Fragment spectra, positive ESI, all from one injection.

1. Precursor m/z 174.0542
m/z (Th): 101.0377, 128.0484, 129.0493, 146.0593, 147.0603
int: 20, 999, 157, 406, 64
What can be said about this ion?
Tentatively 2-quinolinecarboxylic acid, O=C(O)c1ccc2ccccc2n1 (C10H7NO2, [M+H]+). Elutes at 78 s.
Ranked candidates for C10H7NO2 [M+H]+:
2-quinolinecarboxylic acid, O=C(O)c1ccc2ccccc2n1: 0.64
not listed: 0.36
Peak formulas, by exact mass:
146.0593 C9H8NO+ loss of CO
128.0484 C9H6N+ loss of CH2O2

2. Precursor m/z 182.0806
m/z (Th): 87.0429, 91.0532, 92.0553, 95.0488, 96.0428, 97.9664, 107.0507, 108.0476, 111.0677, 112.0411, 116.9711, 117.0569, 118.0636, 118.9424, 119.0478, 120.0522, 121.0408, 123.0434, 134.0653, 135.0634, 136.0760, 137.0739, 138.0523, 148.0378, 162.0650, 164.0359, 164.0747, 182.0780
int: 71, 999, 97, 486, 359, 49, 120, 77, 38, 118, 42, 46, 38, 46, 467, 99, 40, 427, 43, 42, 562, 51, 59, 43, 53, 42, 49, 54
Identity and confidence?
[M+H]+ of C9H11NO3, probably Tyrosine, NC(Cc1ccc(O)cc1)C(=O)O. Class: Carboxylic acids and derivatives. Elutes at 19 s.
Ranked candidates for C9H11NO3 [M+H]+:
Tyrosine, NC(Cc1ccc(O)cc1)C(=O)O: 0.83
not listed: 0.17
Peak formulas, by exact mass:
182.0780 precursor
148.0378 C8H6NO2+ loss of CH6O
136.0760 C8H10NO+ tyrosine immonium
123.0434 C7H7O2+ loss of C2H5NO
119.0478 C8H7O+ loss of CH5NO2
96.0428 C5H6NO+ loss of C4H6O2
95.0488 C6H7O+ (piece *c1ccc(O)cc1)
91.0532 C7H7+ benzyl/tropylium
87.0429 C4H7O2+ loss of C5H5NO

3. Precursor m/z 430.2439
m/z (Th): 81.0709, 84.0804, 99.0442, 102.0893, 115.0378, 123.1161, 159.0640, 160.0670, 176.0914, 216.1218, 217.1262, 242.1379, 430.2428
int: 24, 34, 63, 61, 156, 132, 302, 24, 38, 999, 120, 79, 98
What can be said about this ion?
[M+H]+ of C21H35NO8, probably COC(=O)CCC(=O)OCCN1C(C)(C)CC(OC(=O)CCC(=O)OC)CC1(C)C. Class: Carboxylic acids and derivatives. Elutes at 208 s.
Ranked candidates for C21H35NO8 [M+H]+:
COC(=O)CCC(=O)OCCN1C(C)(C)CC(OC(=O)CCC(=O)OC)CC1(C)C: 0.78
not listed: 0.22
Peak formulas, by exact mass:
430.2428 precursor
242.1379 C12H20NO4+ loss of C9H16O4
216.1218 C10H18NO4+
159.0640 C7H11O4+ (piece *CCOC(=O)CCC(=O)OC)
123.1161 C9H15+
115.0378 C5H7O3+ (piece *C(=O)CCC(=O)OC)
102.0893 C5H12NO+
99.0442 C5H7O2+

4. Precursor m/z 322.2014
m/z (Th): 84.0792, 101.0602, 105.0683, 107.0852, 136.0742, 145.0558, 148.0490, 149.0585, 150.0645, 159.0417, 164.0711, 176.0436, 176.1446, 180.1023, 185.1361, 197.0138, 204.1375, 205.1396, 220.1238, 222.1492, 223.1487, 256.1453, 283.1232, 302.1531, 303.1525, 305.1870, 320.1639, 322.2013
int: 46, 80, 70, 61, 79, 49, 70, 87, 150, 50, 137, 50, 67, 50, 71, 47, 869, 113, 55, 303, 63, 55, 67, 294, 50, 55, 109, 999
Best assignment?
Ion formula probably C18H28NO4+. Elutes at 200 s.
Peak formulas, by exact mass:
322.2013 precursor
223.1487 C17H19+ loss of CH9NO4
222.1492 C13H20NO2+ loss of C5H8O2
204.1375 C13H18NO+ loss of C5H10O3
180.1023 C10H14NO2+ loss of C8H14O2
164.0711 C9H10NO2+ loss of C9H18O2
159.0417 C10H7O2+ loss of C8H21NO2
149.0585 C9H9O2+ loss of C9H19NO2
136.0742 C8H10NO+ loss of C10H18O3
107.0852 C8H11+
105.0683 C8H9+
101.0602 C5H9O2+
84.0792 C5H10N+

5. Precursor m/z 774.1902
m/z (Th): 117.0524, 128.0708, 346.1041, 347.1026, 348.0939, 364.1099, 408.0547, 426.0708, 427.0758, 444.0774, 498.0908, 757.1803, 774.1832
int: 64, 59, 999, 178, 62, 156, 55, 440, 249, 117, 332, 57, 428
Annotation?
Tentatively CC(OP(=O)(O)OCC(O)C(O)C(O)Cn1c2cc(=O)ccc-2cc2c(O)nc(O)nc21)C(=O)NC(CCC(=O)NC(CCC(=O)O)C(=O)O)C(=O)O (C29H36N5O18P, [M+H]+). Elutes at 165 s.
Ranked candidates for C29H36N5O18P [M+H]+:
CC(OP(=O)(O)OCC(O)C(O)C(O)Cn1c2cc(=O)ccc-2cc2c(O)nc(O)nc21)C(=O)NC(CCC(=O)NC(CCC(=O)O)C(=O)O)C(=O)O: 0.56
not listed: 0.44
Peak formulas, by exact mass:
774.1832 precursor
128.0708 C6H10NO2+

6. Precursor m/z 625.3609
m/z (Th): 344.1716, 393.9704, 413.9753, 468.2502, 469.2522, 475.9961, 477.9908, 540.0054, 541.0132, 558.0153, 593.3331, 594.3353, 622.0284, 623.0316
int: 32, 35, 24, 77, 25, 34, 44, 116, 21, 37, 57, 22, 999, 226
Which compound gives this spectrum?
Composition C34H49N4O7+; not identified further. This scan alone may not settle the call. Some main peaks are unassigned, so the spectrum may be mixed. Elutes at 252 s.

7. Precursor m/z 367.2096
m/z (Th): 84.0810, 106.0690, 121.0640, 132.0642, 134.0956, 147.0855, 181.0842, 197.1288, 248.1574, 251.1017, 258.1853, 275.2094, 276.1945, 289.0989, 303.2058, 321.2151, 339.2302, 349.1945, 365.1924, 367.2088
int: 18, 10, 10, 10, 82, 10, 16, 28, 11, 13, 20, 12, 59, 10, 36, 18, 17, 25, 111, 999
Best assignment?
Small ions: 134.0956 C9H12N+, 132.0642 C5H10NO3+, 84.0810 C5H10N+. Commonly read as 84.0810 (lysine or pipecolate immonium), though other structures fit. Elutes at 245 s.

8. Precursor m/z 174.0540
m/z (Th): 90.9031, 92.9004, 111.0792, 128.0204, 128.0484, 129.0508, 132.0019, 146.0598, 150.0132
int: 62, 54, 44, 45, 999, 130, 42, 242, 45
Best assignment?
Tentatively 2-quinolinecarboxylic acid, O=C(O)c1ccc2ccccc2n1 (C10H7NO2, [M+H]+). Elutes at 76 s.
Ranked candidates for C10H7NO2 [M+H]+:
2-quinolinecarboxylic acid, O=C(O)c1ccc2ccccc2n1: 0.64
not listed: 0.36
Peak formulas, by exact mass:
146.0598 C9H8NO+ loss of CO
128.0484 C9H6N+ loss of CH2O2

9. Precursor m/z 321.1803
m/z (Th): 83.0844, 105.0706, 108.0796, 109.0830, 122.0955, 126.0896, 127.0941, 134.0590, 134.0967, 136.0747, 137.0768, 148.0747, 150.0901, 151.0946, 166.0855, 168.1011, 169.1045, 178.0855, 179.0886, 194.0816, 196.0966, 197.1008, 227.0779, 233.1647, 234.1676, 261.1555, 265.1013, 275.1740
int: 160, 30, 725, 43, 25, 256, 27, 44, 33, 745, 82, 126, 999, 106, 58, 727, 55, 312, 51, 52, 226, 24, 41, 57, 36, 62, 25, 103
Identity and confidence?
C17H25N2O4+; most likely C17H24N2O4 as [M+H]+. No structure assigned. This scan alone may not settle the call. Elutes at 238 s.
Peak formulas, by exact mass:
275.1740 C16H23N2O2+ loss of CH2O2
233.1647 C14H21N2O+ loss of C3H4O3
196.0966 C10H14NO3+ loss of C7H11NO
194.0816 C10H12NO3+ loss of C7H13NO
178.0855 C10H12NO2+ loss of C7H13NO2
168.1011 C9H14NO2+ loss of C8H11NO2
166.0855 C9H12NO2+ loss of C8H13NO2
150.0901 C9H12NO+ loss of C8H13NO3
148.0747 C9H10NO+ loss of C8H15NO3
136.0747 C8H10NO+ loss of C9H15NO3
134.0590 C8H8NO+ loss of C9H17NO3
126.0896 C7H12NO+ loss of C10H13NO3
108.0796 C7H10N+
83.0844 C6H11+

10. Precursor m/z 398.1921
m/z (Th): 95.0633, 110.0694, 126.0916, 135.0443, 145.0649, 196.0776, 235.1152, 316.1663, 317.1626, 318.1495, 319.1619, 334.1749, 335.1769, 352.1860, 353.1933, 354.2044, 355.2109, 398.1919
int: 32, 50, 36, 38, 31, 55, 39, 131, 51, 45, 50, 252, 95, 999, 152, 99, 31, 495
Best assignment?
Mass differences fit CH2O2 to 352.1860, CH2O2 + H2O to 334.1749. Candidate ion formulas, none certain: C21H29NNaO5+ (score 0.09, explains 82%). Elutes at 157 s.

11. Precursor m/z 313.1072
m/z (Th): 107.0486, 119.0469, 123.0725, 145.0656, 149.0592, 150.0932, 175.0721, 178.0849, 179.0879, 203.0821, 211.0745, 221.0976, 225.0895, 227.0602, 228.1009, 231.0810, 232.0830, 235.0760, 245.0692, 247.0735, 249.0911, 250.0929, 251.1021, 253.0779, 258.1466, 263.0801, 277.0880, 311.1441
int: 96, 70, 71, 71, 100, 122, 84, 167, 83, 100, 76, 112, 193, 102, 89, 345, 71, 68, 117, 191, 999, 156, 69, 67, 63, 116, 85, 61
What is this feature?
C18H17O5+; most likely C18H16O5 as [M+H]+. No structure assigned. This scan alone may not settle the call. Elutes at 218 s.
Peak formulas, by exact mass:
249.0911 C17H13O2+ loss of CH2O2 + H2O
247.0735 C17H11O2+ loss of CH6O3
235.0760 C16H11O2+ loss of C2H6O3
231.0810 C17H11O+ loss of CH6O4
225.0895 C15H13O2+ loss of C3H4O3
211.0745 C14H11O2+ loss of C4H6O3
149.0592 C9H9O2+ loss of C9H8O3
119.0469 C8H7O+ loss of C10H10O4
107.0486 C7H7O+

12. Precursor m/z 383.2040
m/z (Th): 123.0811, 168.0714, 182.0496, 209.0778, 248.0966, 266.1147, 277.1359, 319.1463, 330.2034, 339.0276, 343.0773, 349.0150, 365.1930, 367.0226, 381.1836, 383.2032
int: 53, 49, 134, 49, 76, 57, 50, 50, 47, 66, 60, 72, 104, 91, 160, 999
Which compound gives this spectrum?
Ion formula probably C24H31O2S+. This scan alone may not settle the call. Elutes at 221 s.

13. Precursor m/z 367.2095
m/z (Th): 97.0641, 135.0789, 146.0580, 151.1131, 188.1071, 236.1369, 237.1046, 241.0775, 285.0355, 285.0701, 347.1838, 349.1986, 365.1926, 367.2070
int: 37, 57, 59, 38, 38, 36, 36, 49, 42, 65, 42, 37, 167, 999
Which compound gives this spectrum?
Ion formula probably C18H32NaO6+. This scan alone may not settle the call. Elutes at 234 s.

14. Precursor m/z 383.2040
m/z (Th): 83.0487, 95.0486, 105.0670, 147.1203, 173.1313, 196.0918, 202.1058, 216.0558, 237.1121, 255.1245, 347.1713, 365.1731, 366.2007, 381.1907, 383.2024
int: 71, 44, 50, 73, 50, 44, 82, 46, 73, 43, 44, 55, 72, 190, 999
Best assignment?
Ion formula probably C24H31O2S+. This scan alone may not settle the call. Elutes at 227 s.

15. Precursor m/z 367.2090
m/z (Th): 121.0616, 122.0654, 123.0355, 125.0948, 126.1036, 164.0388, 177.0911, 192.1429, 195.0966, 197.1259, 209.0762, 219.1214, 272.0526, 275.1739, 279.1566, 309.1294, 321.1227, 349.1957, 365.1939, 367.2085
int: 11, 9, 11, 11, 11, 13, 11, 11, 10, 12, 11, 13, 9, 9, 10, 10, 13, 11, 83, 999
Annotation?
Ion formula probably C18H32NaO6+. This scan alone may not settle the call. Elutes at 243 s.

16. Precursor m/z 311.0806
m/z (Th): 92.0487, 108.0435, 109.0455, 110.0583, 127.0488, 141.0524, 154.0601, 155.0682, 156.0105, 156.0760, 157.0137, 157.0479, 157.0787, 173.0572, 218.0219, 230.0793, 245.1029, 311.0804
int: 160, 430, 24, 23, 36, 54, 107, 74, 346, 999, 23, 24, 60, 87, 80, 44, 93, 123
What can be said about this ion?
[M+H]+ of C12H14N4O4S, probably Sulfadimethoxine, COc1cc(NS(=O)(=O)c2ccc(N)cc2)nc(OC)n1. Class: Benzene and substituted derivatives. Elutes at 235 s.
Ranked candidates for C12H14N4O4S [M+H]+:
Sulfadimethoxine, COc1cc(NS(=O)(=O)c2ccc(N)cc2)nc(OC)n1: 0.79
sulphamoprine, COc1cc(OC)nc(NS(=O)(=O)c2ccc(N)cc2)n1: 0.09
Sulfadoxine, COc1ncnc(NS(=O)(=O)c2ccc(N)cc2)c1OC: 0.05
not listed: 0.07
Peak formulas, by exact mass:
311.0804 precursor
245.1029 C12H13N4O2+ loss of H2O2S
218.0219 C6H8N3O4S+ (piece *S(=O)(=O)Nc1cc(OC)nc(OC)n1)
156.0760 C6H10N3O2+ (piece *Nc1cc(OC)nc(OC)n1)
156.0105 C6H6NO2S+ (piece *S(=O)(=O)c1ccc(N)cc1)
154.0601 C6H8N3O2+ (piece *Nc1cc(OC)nc(OC)n1)
108.0435 C6H6NO+
92.0487 C6H6N+ (piece *c1ccc(N)cc1)

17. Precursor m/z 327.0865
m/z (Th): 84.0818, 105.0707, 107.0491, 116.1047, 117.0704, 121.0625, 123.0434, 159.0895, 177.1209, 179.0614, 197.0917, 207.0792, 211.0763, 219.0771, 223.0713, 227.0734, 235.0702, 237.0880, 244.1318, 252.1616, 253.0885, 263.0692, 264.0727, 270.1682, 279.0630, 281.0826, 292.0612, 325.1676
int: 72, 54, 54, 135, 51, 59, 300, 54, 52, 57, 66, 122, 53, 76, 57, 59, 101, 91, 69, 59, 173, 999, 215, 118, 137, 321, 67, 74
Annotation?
Composition C18H15O6+; not identified further. This scan alone may not settle the call. Elutes at 178 s.
Peak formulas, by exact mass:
279.0630 C17H11O4+ loss of CH4O2
263.0692 C17H11O3+ loss of CH2O2 + H2O
237.0880 C16H13O2+ loss of C2H2O4
219.0771 C16H11O+ loss of C2H4O5
207.0792 C15H11O+ loss of C3H4O5
123.0434 C7H7O2+
117.0704 C9H9+
107.0491 C7H7O+
105.0707 C8H9+

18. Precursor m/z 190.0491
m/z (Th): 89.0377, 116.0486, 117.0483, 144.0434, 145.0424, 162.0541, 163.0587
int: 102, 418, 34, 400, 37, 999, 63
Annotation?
[M+H]+ of C10H7NO3; a weak lead is Kynurenic acid, O=C(O)c1cc(=O)c2ccccc2[nH]1 or something close to it. Elutes at 84 s.
Ranked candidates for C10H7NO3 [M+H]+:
Kynurenic acid, O=C(O)c1cc(=O)c2ccccc2[nH]1: 0.39
8-hydroxy-2-quinolinecarboxylic acid, O=C(O)c1ccc2cccc(O)c2n1: 0.05
not listed: 0.56
Peak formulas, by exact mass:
162.0541 C9H8NO2+ loss of CO
144.0434 C9H6NO+ loss of CH2O2
116.0486 C8H6N+ loss of C2H2O3
89.0377 C7H5+ loss of C3H3NO3

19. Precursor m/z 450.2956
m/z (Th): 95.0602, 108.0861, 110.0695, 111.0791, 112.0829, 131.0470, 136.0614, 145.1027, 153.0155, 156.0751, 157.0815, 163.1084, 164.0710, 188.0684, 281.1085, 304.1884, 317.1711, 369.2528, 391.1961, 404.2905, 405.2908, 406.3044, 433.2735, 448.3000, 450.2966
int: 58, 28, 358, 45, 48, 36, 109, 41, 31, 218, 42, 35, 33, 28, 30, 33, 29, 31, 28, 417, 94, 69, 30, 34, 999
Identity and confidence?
C24H40N3O5+; most likely C24H39N3O5 as [M+H]+. No structure assigned. This scan alone may not settle the call. Elutes at 254 s.
Peak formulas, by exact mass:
450.2966 precursor
406.3044 C23H40N3O3+ loss of CO2
404.2905 C23H38N3O3+ loss of CH2O2
369.2528 C23H33N2O2+ loss of CH7NO3
317.1711 C19H25O4+ loss of C5H15N3O
304.1884 C18H26NO3+ loss of C6H14N2O2
188.0684 C11H10NO2+
164.0710 C9H10NO2+
156.0751 C6H10N3O2+
111.0791 C7H11O+
110.0695 C5H8N3+
95.0602 C5H7N2+

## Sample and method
Source: Ceratotherium simum simum
MS platform: maXis
Study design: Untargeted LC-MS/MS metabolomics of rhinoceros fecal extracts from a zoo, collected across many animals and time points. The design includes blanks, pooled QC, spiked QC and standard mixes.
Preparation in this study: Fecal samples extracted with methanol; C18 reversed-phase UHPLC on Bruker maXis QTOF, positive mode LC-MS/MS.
Material: feces
Extract: methanol
Method: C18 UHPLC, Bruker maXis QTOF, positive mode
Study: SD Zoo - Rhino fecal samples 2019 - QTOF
